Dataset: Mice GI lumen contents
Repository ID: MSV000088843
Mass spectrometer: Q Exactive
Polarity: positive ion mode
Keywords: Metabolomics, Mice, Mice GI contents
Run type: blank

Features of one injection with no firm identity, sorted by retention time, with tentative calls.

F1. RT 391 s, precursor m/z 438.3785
"240.1517","710"|"239.1486","6445" C10H23O6+|"195.1230","574" C8H19O5+|"177.1120","1168"|"158.9641","862"|"151.0965","506" C6H15O4+|"133.0860","6206"|"91.8904","782"|"90.9766","1941"|"89.0596","10000"
-> Ion C23H52NO6+, likely [M+NH4]+ of C23H48O6; structure open. Class: Organooxygen compounds.
Candidates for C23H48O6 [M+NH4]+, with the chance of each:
- 2-[2-[2-[2-(2-tridecoxyethoxy)ethoxy]ethoxy]ethoxy]ethanol, CCCCCCCCCCCCCOCCOCCOCCOCCOCCO (13%)
- CCCCCCCCCCCC(C)OCCOCCOCCOCCOCCO (in silico) (8%)
- CCCCCCCC(CCCCC)OCCOCCOCCOCCOCCO (3%)
- something else (76%)

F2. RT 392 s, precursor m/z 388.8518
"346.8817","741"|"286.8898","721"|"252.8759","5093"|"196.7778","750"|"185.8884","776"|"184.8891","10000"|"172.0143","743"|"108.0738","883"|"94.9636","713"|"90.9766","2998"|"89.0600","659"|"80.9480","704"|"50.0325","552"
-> Reads as inorganic or metal-containing ion.

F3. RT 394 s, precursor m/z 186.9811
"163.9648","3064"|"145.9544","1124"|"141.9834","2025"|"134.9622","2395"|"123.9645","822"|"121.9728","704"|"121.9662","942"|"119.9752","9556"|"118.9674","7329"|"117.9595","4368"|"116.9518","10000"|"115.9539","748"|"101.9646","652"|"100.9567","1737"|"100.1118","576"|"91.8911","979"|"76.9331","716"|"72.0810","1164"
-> Reads as inorganic or metal-containing ion.

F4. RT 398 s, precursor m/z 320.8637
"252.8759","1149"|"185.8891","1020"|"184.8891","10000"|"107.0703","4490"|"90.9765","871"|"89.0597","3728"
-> Reads as inorganic or metal-containing ion.

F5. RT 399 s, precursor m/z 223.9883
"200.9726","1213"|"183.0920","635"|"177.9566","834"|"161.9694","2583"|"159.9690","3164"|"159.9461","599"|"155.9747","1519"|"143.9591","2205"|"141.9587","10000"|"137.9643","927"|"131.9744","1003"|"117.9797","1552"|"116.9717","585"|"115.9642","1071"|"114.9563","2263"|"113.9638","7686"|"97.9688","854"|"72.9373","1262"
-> Reads as inorganic or metal-containing ion.

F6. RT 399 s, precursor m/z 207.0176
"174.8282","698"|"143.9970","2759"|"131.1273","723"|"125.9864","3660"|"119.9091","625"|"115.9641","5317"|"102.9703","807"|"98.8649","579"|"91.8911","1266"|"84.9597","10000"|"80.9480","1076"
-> Reads as inorganic or metal-containing ion.

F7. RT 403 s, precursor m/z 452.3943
"240.1523","604"|"239.1487","5796" C10H23O6+|"177.1121","611"|"133.0860","5400"|"107.0702","415" C4H11O3+|"90.9767","1566"|"90.0629","431"|"89.0596","10000"|"80.9479","502"|"71.0858","500" C5H11+|"57.0703","450" C4H9+
-> Likely CCCCCCCCCCCCCCOCCOCCOCCOCCOCCO or a close isomer (C24H50O6, [M+NH4]+). Class: Organooxygen compounds.
Candidates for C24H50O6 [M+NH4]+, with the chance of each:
- CCCCCCCCCCCCCCOCCOCCOCCOCCOCCO (73%)
- something else (27%)

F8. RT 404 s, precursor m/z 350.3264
"320.1412","630"|"315.0051","620"|"306.2811","941"|"296.0465","720"|"293.0099","851"|"175.8412","627"|"151.0964","10000" C6H15O4+|"149.9690","578"|"133.0861","1997"|"117.8969","609"|"90.9766","3691"|"90.0630","805"|"89.0596","8384"|"71.0857","891" C5H11+
-> [M+NH4]+ of C19H40O4; a weak lead is 2-[2-(2-tridecoxyethoxy)ethoxy]ethanol, CCCCCCCCCCCCCOCCOCCOCCO or something close to it. This scan alone may not settle the call.
Candidates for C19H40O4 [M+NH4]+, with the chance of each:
- 2-[2-(2-tridecoxyethoxy)ethoxy]ethanol, CCCCCCCCCCCCCOCCOCCOCCO (31%)
- 2-[2-(2-tridecan-2-yloxyethoxy)ethoxy]ethanol, CCCCCCCCCCCC(C)OCCOCCOCCO (4%)
- 2-[2-[2-(11-methyldodecoxy)ethoxy]ethoxy]ethanol, CC(C)CCCCCCCCCCOCCOCCOCCO (3%)
- something else (62%)

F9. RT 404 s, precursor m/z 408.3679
"196.1265","809"|"195.1229","10000" C8H19O5+|"177.1123","861"|"151.0964","645" C6H15O4+|"149.0230","474"|"134.0896","409"|"133.0860","4575"|"107.0702","788" C4H11O3+|"90.9766","1033"|"90.0629","564"|"89.0596","9375"|"57.0703","779" C4H9+
-> [M+NH4]+ of C22H46O5; a weak lead is 2-[2-[2-(2-tetradecoxyethoxy)ethoxy]ethoxy]ethanol, CCCCCCCCCCCCCCOCCOCCOCCOCCO or something close to it. Class: Organooxygen compounds.
Candidates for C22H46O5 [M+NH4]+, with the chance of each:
- 2-[2-[2-(2-tetradecoxyethoxy)ethoxy]ethoxy]ethanol, CCCCCCCCCCCCCCOCCOCCOCCOCCO (63%)
- something else (37%)

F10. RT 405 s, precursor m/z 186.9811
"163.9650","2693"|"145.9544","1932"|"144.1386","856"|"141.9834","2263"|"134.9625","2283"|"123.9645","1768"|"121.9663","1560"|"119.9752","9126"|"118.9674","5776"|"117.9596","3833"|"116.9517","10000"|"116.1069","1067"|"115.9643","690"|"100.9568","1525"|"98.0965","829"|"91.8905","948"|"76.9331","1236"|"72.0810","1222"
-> Reads as inorganic or metal-containing ion.

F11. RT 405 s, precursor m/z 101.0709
"101.0709","487" C4H9N2O+ precursor|"74.0966","1104"|"60.0448","10000" C2H6NO+ (C2H3N lost)|"59.0608","8379" C2H7N2+ (C2H2O lost)
-> Best ion formula, uncertain: C4H9N2O+.

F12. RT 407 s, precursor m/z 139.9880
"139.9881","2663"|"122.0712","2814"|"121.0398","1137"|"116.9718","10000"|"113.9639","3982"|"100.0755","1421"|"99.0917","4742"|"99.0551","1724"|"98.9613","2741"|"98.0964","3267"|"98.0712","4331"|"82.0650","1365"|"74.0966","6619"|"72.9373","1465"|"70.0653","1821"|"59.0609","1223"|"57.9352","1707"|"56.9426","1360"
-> Reads as inorganic or metal-containing ion. This scan alone may not settle the call.

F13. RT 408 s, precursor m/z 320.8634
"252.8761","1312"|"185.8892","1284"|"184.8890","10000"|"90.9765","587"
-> Reads as inorganic or metal-containing ion.

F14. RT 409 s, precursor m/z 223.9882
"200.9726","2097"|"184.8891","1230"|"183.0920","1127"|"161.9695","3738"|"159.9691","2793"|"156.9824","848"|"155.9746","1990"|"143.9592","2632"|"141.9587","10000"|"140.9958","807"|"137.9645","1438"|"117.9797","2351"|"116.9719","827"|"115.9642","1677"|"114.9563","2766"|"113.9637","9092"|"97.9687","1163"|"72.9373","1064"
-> Reads as inorganic or metal-containing ion.

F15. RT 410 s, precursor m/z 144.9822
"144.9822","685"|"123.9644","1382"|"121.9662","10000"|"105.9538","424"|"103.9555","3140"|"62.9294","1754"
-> Reads as inorganic or metal-containing ion.

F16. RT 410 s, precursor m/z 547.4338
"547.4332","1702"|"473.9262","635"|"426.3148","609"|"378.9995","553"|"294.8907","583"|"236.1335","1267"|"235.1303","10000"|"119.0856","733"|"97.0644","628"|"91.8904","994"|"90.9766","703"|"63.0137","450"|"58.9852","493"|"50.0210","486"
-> Formula: undetermined. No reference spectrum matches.

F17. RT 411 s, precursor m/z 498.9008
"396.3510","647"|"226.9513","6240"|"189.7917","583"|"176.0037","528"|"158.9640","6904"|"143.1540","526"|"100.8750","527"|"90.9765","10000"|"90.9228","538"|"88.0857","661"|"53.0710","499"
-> Reads as salt cluster ion (C7H3O10F6Na6+).

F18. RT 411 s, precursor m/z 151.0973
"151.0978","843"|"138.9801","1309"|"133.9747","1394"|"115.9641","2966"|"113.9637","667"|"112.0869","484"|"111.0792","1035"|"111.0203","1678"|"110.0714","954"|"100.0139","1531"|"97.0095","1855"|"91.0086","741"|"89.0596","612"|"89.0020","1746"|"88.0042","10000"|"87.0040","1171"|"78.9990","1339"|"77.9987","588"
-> Best ion formula, uncertain: C7H11N4+. This scan alone may not settle the call. Much of the strong signal is not assigned to this ion.

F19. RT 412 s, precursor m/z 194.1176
"194.1177","10000" C11H16NO2+ precursor|"159.1171","662"|"136.1207","685"|"136.0478","485"|"135.1169","5479" C10H15+ (CHNO2 lost)|"135.0441","4954" C8H7O2+ (C3H9N lost)|"133.0862","942"|"113.9637","2335"|"113.0596","872" C6H9O2+ (C5H7N lost)|"107.0855","1025" C8H11+ (C3H5NO2 lost)|"101.0597","717" C5H9O2+ (C6H7N lost)|"93.0698","1165" C7H9+|"89.0597","4363"|"85.0648","736" C5H9O+|"81.0699","1016" C6H9+|"67.0545","562" C5H7+|"60.0448","527" C2H6NO+|"58.0655","1895" C3H8N+
-> Best ion formula, uncertain: C11H16NO2+.
Candidates, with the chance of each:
- (3-carboxyphenyl)methyl-trimethylazanium, C[N+](C)(C)Cc1cccc(C(=O)O)c1 as [M]+ (30%)
- (4-carboxyphenyl)methyl-trimethylazanium, C[N+](C)(C)Cc1ccc(C(=O)O)cc1 as [M]+ (17%)
- 1,3-Benzodioxolylbutanamine, CCC(N)Cc1ccc2c(c1)OCO2 as [M+H]+ (7%)
- something else (46%)

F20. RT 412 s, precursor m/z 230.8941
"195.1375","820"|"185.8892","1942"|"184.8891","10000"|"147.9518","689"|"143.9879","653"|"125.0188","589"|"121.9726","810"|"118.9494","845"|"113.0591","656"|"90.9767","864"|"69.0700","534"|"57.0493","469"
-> Reads as inorganic or metal-containing ion.

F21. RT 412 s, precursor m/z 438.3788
"336.9784","542"|"318.1479","599"|"296.7613","453"|"267.1754","477"|"240.1519","586"|"239.1486","7446" C10H23O6+|"177.1123","626"|"176.1923","513"|"155.1092","481"|"151.0966","671" C6H15O4+|"133.0860","5664"|"106.1321","535"|"103.0591","515"|"97.1012","569" C7H13+|"91.8918","549"|"90.9765","1334"|"90.0632","529"|"89.0596","10000"
-> Ion C23H52NO6+, likely [M+NH4]+ of C23H48O6; structure open. Class: Organooxygen compounds.
Candidates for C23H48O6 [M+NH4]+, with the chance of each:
- 2-[2-[2-[2-(2-tridecoxyethoxy)ethoxy]ethoxy]ethoxy]ethanol, CCCCCCCCCCCCCOCCOCCOCCOCCOCCO (13%)
- CCCCCCCCCCCC(C)OCCOCCOCCOCCOCCO (in silico) (8%)
- CCCCCCCC(CCCCC)OCCOCCOCCOCCOCCO (3%)
- something else (76%)

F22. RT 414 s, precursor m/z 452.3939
"408.9725","561"|"338.1450","643"|"264.2595","557"|"239.1486","5640" C10H23O6+|"233.9570","511"|"195.1222","877" C8H19O5+|"177.1121","555"|"170.9049","538"|"151.0962","673" C6H15O4+|"133.0860","6821"|"121.0172","564"|"91.8910","827"|"90.9766","1420"|"89.0597","10000"|"87.0440","851" C4H7O2+|"57.0703","651" C4H9+
-> Likely CCCCCCCCCCCCCCOCCOCCOCCOCCOCCO or a close isomer (C24H50O6, [M+NH4]+). Class: Organooxygen compounds.
Candidates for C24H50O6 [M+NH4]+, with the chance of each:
- CCCCCCCCCCCCCCOCCOCCOCCOCCOCCO (73%)
- something else (27%)

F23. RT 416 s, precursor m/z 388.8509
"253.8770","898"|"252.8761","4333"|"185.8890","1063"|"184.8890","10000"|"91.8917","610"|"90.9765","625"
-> Reads as inorganic or metal-containing ion.

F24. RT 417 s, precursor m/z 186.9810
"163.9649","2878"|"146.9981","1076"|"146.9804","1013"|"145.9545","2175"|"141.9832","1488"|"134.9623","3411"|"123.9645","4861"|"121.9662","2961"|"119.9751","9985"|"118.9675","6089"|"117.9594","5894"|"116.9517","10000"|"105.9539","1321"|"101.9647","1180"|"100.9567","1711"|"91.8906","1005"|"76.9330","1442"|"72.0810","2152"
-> Reads as inorganic or metal-containing ion.

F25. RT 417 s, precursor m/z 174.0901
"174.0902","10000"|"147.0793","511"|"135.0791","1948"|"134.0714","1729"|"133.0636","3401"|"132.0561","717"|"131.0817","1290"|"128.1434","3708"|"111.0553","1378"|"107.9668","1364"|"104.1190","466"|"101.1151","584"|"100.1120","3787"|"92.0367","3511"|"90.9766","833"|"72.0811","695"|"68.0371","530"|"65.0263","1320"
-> Neutral losses: HCN to 147.0793. Formula: undetermined. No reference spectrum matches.
